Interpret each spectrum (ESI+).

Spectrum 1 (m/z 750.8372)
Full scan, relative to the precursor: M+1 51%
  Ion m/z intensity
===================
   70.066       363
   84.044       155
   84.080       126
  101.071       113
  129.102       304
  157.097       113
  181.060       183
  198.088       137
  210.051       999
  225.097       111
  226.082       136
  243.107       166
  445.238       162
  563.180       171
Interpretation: Low-mass fragments fit 101.071 C4H9N2O+, 84.080 C5H10N+, 84.044 C4H6NO+, 70.066 C4H8N+. No confident formula. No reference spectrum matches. Retention 3.4 min. CE 32.

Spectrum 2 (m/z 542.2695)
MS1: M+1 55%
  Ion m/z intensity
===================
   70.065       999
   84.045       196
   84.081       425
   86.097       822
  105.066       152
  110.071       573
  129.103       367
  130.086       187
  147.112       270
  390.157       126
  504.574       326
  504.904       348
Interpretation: Low-mass fragments fit 147.112 C6H15N2O2+, 130.086 C6H12NO2+, 129.103 C6H13N2O+, 110.071 C5H8N3+, 105.066 C3H9N2O2+, 86.097 C5H12N+, 84.081 C5H10N+, 84.045 C4H6NO+, 70.065 C4H8N+. No confident formula. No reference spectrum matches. Retention 3.4 min. CE 32.

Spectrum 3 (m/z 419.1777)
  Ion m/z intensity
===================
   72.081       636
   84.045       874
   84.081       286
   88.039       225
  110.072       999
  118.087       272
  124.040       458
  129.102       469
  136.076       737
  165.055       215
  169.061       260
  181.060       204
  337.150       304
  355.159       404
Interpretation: Low-mass fragments fit 169.061 C7H9N2O3+, 136.076 C8H10NO+, 129.102 C6H13N2O+, 124.040 C6H6NO2+, 118.087 C5H12NO2+, 110.072 C5H8N3+, 88.039 C3H6NO2+, 84.081 C5H10N+, 84.045 C4H6NO+, 72.081 C4H10N+. Formula candidates: C16H27N4O9+ (score 0.20, explains 97%). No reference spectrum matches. Retention 3.5 min. CE 32.

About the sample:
Instrument: Thermo Q Exactive HF-X Orbitrap
Run type: pooled QC
Sample: material: Seminal plasma; chromatography: Reversed phase; Acquity UPLC HSS T3 C18 (100 x 2.1mm, 1.8um)
Dataset: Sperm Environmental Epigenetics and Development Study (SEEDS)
